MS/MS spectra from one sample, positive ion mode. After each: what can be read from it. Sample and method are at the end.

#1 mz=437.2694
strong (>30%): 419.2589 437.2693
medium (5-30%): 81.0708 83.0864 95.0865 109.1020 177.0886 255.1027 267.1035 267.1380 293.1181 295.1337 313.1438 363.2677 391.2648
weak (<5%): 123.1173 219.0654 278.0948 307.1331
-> Fragment formulas: 419.2589 C28H35O3+, 95.0865 C7H11+, 83.0864 C6H11+, 81.0708 C6H9+. Ion formula probably C28H37O4+. Confidence 0.56. RT = 499 s

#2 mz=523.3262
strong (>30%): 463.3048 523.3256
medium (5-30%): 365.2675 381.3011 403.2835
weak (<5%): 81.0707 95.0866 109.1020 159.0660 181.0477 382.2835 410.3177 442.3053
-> Likely formula C27H48O8 ([M+Na]+, ion C27H48NaO8+). Confidence 0.96. RT = 483 s.
Structure candidates for C27H48O8 [M+Na]+, most likely first: 2,3-diacetyloxypropyl 12-acetyloxyoctadecanoate, CCCCCCC(CCCCCCCCCCC(=O)OCC(COC(C)=O)OC(C)=O)OC(C)=O 0.30 | 1,3-diacetyloxypropan-2-yl 12-acetyloxyoctadecanoate, CCCCCCC(CCCCCCCCCCC(=O)OC(COC(C)=O)COC(C)=O)OC(C)=O 0.13 | CCCCCCCC(CCCCCCCCCC(=O)OCC(COC(C)=O)OC(C)=O)OC(C)=O 0.10 | 2,3-diacetyloxypropyl 10-acetyloxyoctadecanoate, CCCCCCCCC(CCCCCCCCC(=O)OCC(COC(C)=O)OC(C)=O)OC(C)=O 0.05 | 2,3-diacetyloxypropyl 3-acetyloxyoctadecanoate, CCCCCCCCCCCCCCCC(CC(=O)OCC(COC(C)=O)OC(C)=O)OC(C)=O 0.04 | none of these 0.38

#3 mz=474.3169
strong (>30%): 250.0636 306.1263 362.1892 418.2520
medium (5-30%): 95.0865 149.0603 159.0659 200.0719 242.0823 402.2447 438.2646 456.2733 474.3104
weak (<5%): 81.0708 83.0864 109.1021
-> Ion formula probably C28H45NO3P+. Confidence 0.72. RT = 481 s.
Structure candidates for C28H44NO3P [M+H]+, most likely first: CC(C)(C)c1ccc(OP(N)(=O)Oc2ccc(C(C)(C)C)cc2C(C)(C)C)c(C(C)(C)C)c1 (in silico) 0.18 | none of these 0.82

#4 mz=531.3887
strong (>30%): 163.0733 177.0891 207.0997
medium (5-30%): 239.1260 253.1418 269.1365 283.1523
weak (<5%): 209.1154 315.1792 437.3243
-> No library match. Formula: undetermined. RT = 485 s

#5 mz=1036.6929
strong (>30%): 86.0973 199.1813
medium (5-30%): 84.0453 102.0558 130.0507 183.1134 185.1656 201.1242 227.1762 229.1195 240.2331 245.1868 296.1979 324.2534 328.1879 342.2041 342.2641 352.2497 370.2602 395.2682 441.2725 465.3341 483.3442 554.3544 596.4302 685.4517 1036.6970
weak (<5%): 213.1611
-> Fragment formulas: 227.1762 C12H23N2O2+, 201.1242 C9H17N2O3+, 199.1813 C11H23N2O+, 86.0973 C5H12N+. Likely formula C53H93N7O13 ([M+H]+, ion C53H94N7O13+). Confidence 1.00. RT = 482 s.
Structure candidates for C53H93N7O13 [M+H]+, most likely first: Surfactin C, CC(C)CCCCCCCCCC1CC(O)=NC(CCC(=O)O)C(O)=NC(CC(C)C)C(O)=NC(CC(C)C)C(O)=NC(C(C)C)C(O)=NC(CC(=O)O)C(O)=NC(CC(C)C)C(O)=NC(CC(C)C)C(=O)O1 0.30 | CCCCCCCCCCCCC1CC(=O)NC(CCC(=O)O)C(=O)NC(CC(C)C)C(=O)NC(CC(C)C)C(=O)NC(C(C)C)C(=O)NC(CC(=O)O)C(=O)NC(CC(C)C)C(=O)NC(CC(C)C)C(=O)O1 0.15 | CC(C)CCCCCCCCCCC1OC(=O)C(CC(C)C)NC(=O)C(CC(C)C)NC(=O)C(CC(=O)O)NC(=O)C(C(C)C)NC(=O)C(CC(C)C)NC(=O)C(CC(C)C)NC(=O)C(CCC(=O)O)NC1=O 0.07 | CCC(C)CCCCCCCCC1CC(O)=NC(CCC(=O)O)C(O)=NC(CC(C)C)C(O)=NC(CC(C)C)C(O)=NC(C(C)C)C(O)=NC(CC(=O)O)C(O)=NC(CC(C)C)C(O)=NC(CC(C)C)C(=O)O1 0.06 | CCC(C)CCCCCCCCC1CC(=O)NC(CCC(=O)O)C(=O)NC(CC(C)C)C(=O)NC(CC(C)C)C(=O)NC(C(C)C)C(=O)NC(CC(=O)O)C(=O)NC(CC(C)C)C(=O)NC(C(C)CC)C(=O)O1 0.05 | none of these 0.37

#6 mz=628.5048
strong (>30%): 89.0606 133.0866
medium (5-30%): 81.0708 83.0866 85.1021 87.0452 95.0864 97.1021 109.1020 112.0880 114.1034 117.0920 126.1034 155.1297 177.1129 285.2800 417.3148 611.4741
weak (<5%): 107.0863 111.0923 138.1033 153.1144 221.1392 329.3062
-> Ion formula probably C32H70NO10+. A better scan would help confirm this. Confidence 0.73. RT = 479 s.
Structure candidates for C32H66O10 [M+NH4]+, most likely first: CCCCCCCCCCCCCCOCCOCCOCCOCCOCCOCCOCCOCCOCCO 0.30 | none of these 0.70

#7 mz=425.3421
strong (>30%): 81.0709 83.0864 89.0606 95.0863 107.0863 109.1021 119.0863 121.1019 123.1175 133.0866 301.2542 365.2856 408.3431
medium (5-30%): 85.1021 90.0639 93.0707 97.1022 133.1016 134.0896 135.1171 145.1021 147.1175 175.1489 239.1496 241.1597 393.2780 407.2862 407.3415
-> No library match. Formula: undetermined. Low-mass fragments fit 133.0866 C6H13O3+, 109.1021 C8H13+, 95.0863 C7H11+, 89.0606 C4H9O2+, 83.0864 C6H11+. RT = 498 s

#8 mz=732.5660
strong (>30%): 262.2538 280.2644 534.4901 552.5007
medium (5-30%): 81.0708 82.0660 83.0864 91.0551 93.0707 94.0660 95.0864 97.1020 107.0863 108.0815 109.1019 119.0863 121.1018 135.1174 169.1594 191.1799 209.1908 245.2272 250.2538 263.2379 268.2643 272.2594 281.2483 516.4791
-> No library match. Candidate ion formulas, none certain: C40H78NO10+, score 0.60. The first would be C40H77NO10 as [M+H]+. Low-mass fragments fit 169.1594 C11H21O+, 95.0864 C7H11+, 94.0660 C6H8N+, 93.0707 C7H9+, 81.0708 C6H9+. RT = 498 s

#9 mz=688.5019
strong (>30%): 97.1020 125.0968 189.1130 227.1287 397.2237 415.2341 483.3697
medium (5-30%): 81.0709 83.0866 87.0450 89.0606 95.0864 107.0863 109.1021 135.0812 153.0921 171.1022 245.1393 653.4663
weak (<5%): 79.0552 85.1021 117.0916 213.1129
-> Assigned ions: 483.3697 C28H51O6+, 415.2341 C21H35O8+, 227.1287 C12H19O4+, 189.1130 C9H17O4+, 125.0968 C8H13O+, 97.1020 C7H13+. Ion formula probably C37H70NO10+. RT = 496 s

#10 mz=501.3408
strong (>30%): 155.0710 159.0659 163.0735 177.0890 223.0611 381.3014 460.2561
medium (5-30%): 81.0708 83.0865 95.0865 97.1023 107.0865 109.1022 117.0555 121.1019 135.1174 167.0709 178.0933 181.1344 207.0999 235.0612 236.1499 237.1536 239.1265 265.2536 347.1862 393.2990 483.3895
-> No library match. Formula: undetermined. Low-mass fragments fit 155.0710 C8H11O3+, 109.1022 C8H13+, 95.0865 C7H11+, 83.0865 C6H11+, 81.0708 C6H9+. RT = 484 s

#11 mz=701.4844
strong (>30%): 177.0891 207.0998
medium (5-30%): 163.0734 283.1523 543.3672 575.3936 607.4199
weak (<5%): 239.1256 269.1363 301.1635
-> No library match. Formula: undetermined. RT = 491 s

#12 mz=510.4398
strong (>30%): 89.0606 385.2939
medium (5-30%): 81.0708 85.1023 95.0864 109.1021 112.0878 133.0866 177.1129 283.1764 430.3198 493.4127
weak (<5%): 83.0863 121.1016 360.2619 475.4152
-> Likely formula C27H56O7 ([M+NH4]+, ion C27H60NO7+). Much of the strong signal is not assigned to this ion. RT = 492 s

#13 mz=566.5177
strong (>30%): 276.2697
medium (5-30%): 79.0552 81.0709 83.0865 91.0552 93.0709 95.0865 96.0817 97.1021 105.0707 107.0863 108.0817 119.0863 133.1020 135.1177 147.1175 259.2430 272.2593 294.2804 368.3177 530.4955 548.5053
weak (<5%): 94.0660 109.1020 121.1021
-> Likely formula C35H67NO4 ([M+H]+, ion C35H68NO4+). Confidence 0.97. RT = 493 s

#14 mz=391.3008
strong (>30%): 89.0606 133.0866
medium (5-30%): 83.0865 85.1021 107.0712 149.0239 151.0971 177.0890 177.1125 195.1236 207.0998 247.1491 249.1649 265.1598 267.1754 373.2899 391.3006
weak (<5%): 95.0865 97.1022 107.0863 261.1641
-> Ion formula probably C28H39O+. This ion alone may not settle the call. Much of the strong signal is not assigned to this ion. RT = 481 s

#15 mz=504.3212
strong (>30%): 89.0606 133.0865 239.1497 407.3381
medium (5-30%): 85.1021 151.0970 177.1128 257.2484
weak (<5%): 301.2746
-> Tentatively C12-alkyl-5-ethoxy-sulfate, CCCCCCCCCCCCOCCOCCOCCOCCOCCOS(=O)(=O)O or a related isomer (C22H46O9S, [M+NH4]+). Confidence 0.58. RT = 498 s.
Structure candidates for C22H46O9S [M+NH4]+, most likely first: C12-alkyl-5-ethoxy-sulfate, CCCCCCCCCCCCOCCOCCOCCOCCOCCOS(=O)(=O)O 0.58 | none of these 0.42

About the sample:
Sample origin: Epicoccum nigrum
Instrument: Q Exactive
Preparation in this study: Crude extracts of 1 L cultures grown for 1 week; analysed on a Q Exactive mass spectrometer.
Setting: dark
Material: crude extract of culture
Strain: cf0051
Time: 1 week
Project: Florida Citrus Strains crude extracts - 02212020
Tags: citrus
